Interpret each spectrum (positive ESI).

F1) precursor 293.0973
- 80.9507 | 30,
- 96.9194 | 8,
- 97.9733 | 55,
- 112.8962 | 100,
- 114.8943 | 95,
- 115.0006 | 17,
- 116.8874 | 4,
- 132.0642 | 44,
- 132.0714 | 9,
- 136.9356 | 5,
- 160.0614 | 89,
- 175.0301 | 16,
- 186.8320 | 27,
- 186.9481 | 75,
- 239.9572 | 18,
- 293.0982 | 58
Tentative composition C10H17N2O8+. Some main peaks are unassigned, so the spectrum may be mixed. Observed at 21 s.

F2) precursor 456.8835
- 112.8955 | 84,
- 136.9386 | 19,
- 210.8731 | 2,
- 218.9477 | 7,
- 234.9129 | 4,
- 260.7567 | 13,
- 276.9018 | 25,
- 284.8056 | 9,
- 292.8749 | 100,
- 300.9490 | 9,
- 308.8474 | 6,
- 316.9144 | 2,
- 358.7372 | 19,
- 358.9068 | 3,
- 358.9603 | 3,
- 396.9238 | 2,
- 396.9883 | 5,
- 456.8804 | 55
Likely inorganic or metal-containing ion. (p = 0.80). Observed at 24 s.

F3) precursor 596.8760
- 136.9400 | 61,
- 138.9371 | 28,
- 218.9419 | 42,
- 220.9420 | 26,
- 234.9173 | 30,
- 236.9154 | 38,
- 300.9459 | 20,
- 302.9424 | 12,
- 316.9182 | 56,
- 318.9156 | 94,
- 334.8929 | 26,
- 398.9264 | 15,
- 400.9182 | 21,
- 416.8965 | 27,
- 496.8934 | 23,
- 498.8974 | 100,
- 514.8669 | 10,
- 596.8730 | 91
Likely inorganic or metal-containing ion. (p = 0.80). Observed at 25 s.

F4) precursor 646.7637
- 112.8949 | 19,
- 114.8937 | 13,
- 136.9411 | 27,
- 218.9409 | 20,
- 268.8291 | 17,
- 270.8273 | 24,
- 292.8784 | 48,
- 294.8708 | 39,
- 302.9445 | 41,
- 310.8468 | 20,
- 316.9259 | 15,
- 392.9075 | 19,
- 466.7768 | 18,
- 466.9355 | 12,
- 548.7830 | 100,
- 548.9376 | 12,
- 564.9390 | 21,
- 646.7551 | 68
Likely inorganic or metal-containing ion. (p = 0.80). Observed at 25 s.

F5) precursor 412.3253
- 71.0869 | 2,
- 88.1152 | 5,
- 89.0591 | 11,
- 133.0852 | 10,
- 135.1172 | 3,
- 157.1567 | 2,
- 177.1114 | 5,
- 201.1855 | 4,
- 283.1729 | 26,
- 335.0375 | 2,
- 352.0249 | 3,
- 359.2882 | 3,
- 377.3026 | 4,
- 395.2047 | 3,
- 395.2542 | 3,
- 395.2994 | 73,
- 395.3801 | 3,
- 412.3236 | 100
Mass differences fit NH3 to 395.2994. By mass alone: 89.0591 C4H9O2+. Observed at 47 s.

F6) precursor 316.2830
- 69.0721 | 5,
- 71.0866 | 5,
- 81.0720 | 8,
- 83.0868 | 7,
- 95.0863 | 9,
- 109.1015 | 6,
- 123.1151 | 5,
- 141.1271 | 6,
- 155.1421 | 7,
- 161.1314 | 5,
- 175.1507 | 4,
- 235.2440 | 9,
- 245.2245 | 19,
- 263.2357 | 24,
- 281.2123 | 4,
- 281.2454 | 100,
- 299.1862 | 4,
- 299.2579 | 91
Mass differences fit NH3 to 299.2579, H2O + NH3 to 281.2454. By mass alone: 109.1015 C8H13+, 95.0863 C7H11+. Observed at 68 s.

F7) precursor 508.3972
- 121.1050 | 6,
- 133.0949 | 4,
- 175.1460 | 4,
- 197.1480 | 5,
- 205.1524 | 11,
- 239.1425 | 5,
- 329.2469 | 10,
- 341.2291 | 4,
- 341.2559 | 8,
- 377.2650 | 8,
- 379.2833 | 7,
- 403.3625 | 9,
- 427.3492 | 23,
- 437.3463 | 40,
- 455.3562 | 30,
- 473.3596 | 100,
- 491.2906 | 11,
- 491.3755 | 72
Tentative composition C30H54NO5+. Another ion of the same compound would help confirm this. Observed at 69 s.

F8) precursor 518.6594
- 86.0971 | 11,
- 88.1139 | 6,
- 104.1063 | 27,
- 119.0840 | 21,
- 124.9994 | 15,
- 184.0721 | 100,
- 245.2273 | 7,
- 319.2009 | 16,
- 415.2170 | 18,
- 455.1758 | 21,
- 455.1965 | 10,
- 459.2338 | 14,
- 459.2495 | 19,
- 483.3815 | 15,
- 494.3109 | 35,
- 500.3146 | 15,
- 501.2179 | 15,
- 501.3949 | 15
By mass alone: 104.1063 C5H14NO+, 86.0971 C5H12N+. Often a marker: 104.1063 (choline); isomers are possible. Observed at 78 s.

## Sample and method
This injection: run type: pooled QC; method: reversed phase LC-QTOF
Title: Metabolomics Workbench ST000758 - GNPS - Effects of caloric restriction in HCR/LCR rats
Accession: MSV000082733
